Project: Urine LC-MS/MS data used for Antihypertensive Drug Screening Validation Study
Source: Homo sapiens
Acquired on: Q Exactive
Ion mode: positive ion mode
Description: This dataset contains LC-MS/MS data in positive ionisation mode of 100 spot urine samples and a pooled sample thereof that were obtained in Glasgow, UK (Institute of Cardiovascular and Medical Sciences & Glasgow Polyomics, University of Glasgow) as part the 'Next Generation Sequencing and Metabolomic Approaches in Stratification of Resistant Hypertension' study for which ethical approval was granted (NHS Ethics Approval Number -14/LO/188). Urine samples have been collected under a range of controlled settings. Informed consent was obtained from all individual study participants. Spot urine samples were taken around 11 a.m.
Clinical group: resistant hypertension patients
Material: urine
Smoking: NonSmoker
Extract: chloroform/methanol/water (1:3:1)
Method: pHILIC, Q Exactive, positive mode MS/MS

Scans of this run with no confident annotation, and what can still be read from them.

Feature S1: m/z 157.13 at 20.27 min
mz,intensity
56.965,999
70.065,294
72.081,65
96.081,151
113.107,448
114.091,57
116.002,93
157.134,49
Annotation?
Fragments with one fitting formula: 113.107 C6H13N2+.

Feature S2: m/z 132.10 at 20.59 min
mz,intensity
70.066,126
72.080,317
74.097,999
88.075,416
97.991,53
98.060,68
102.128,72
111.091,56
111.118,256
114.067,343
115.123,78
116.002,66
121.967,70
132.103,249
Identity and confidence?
Fragments with one fitting formula: 88.075 C4H10NO+, 74.097 C4H12N+, 72.080 C4H10N+.

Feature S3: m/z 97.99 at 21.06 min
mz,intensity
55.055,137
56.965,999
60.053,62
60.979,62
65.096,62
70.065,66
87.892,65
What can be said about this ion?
Unknown.

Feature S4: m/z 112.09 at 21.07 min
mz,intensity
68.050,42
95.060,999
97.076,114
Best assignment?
No annotation.

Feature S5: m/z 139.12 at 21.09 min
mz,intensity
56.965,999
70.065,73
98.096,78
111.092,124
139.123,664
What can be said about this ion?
Not annotated.

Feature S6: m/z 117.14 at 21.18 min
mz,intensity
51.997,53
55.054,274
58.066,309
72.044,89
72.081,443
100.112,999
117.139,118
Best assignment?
Fragments with one fitting formula: 100.112 C6H14N+, 72.081 C4H10N+, 58.066 C3H8N+.

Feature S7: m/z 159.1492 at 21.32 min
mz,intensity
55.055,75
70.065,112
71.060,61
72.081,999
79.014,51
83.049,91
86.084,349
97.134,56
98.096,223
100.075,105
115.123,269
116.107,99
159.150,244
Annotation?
Fragments with one fitting formula: 116.107 C6H14NO+, 115.123 C6H15N2+, 100.075 C5H10NO+, 98.096 C6H12N+, 72.081 C4H10N+, 71.060 C3H7N2+, 70.065 C4H8N+, 55.055 C4H7+.

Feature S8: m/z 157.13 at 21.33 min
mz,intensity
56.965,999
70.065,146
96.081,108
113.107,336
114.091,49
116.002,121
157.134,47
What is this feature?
Fragments with one fitting formula: 113.107 C6H13N2+.

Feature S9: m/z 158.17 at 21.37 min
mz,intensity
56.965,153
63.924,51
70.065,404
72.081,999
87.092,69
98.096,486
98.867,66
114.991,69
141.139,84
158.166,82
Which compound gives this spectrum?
Not annotated.

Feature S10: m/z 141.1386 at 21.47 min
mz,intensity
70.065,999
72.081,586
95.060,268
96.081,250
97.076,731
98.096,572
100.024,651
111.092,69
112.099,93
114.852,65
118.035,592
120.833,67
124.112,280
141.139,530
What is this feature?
Fragments with one fitting formula: 124.112 C8H14N+, 111.092 C6H11N2+, 98.096 C6H12N+, 97.076 C5H9N2+, 96.081 C6H10N+, 72.081 C4H10N+, 70.065 C4H8N+.

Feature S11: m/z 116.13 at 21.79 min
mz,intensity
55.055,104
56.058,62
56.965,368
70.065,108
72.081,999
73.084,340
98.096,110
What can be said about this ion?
Fragments with one fitting formula: 72.081 C4H10N+.

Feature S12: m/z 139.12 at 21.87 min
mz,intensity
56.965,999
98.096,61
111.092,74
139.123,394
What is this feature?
No confident match or formula.

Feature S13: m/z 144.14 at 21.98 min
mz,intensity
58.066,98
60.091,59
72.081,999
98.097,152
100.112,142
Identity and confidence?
Fragments with one fitting formula: 98.097 C6H12N+, 72.081 C4H10N+, 58.066 C3H8N+.

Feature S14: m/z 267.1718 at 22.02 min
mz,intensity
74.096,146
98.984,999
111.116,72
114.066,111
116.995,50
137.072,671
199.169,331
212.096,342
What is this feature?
Fragments with one fitting formula: 137.072 C7H9N2O+, 74.096 C4H12N+.

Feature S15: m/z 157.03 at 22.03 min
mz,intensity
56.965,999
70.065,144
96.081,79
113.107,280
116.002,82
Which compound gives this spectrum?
No annotation.

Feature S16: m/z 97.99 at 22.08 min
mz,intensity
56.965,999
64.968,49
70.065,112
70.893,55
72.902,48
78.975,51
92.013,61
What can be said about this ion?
Reads as inorganic or metal-containing ion. (p = 0.65)

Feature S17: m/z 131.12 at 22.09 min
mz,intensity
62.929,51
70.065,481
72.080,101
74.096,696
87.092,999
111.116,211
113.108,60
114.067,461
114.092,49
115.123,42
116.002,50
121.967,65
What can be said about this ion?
Fragments with one fitting formula: 87.092 C4H11N2+.

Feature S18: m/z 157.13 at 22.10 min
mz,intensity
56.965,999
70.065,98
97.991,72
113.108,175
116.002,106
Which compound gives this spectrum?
Unassigned.

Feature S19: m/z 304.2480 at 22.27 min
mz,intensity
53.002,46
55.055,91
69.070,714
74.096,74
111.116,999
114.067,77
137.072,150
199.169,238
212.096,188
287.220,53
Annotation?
Fragments with one fitting formula: 111.116 C8H15+, 74.096 C4H12N+, 69.070 C5H9+, 55.055 C4H7+.

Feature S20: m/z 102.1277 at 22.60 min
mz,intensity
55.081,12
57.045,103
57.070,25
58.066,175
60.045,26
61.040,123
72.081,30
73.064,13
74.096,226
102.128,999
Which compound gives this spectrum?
Fragments with one fitting formula: 74.096 C4H12N+, 72.081 C4H10N+, 58.066 C3H8N+, 57.070 C4H9+.

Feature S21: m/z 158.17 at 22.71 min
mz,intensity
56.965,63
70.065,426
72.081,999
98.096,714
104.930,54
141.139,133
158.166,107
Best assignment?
No annotation.

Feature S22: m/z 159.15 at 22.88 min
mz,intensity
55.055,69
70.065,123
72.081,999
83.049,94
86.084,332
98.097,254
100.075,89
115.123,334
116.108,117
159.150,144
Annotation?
Fragments with one fitting formula: 115.123 C6H15N2+, 100.075 C5H10NO+, 98.097 C6H12N+, 72.081 C4H10N+, 70.065 C4H8N+, 55.055 C4H7+.

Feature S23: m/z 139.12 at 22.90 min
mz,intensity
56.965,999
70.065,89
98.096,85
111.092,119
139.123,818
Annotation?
Not annotated.

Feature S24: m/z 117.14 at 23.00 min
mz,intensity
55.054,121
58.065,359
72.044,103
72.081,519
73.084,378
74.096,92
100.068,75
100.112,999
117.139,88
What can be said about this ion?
Fragments with one fitting formula: 100.112 C6H14N+, 74.096 C4H12N+, 72.081 C4H10N+, 58.065 C3H8N+.

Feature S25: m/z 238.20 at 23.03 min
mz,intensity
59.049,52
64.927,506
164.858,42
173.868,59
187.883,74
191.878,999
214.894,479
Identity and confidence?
Reads as inorganic or metal-containing ion. (p = 0.80)

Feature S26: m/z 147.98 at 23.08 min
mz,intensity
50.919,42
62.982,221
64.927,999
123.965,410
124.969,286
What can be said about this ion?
Reads as inorganic or metal-containing ion. (p = 0.80)

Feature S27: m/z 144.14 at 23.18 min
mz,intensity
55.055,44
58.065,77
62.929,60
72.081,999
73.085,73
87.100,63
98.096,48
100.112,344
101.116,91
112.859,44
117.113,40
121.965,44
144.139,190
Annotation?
Fragments with one fitting formula: 100.112 C6H14N+, 72.081 C4H10N+, 58.065 C3H8N+.

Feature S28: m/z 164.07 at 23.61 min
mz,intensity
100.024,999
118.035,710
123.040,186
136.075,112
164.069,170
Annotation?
Fragments with one fitting formula: 136.075 C8H10NO+.

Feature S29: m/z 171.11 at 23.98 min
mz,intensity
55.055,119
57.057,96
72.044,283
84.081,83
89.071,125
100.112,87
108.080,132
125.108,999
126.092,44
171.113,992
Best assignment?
Fragments with one fitting formula: 100.112 C6H14N+, 89.071 C3H9N2O+.

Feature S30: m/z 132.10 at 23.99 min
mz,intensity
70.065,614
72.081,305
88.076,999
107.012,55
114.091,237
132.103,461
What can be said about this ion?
Fragments with one fitting formula: 114.091 C6H12NO+, 88.076 C4H10NO+, 70.065 C4H8N+.

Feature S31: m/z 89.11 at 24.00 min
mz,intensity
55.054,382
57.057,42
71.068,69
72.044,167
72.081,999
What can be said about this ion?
No confident match or formula.
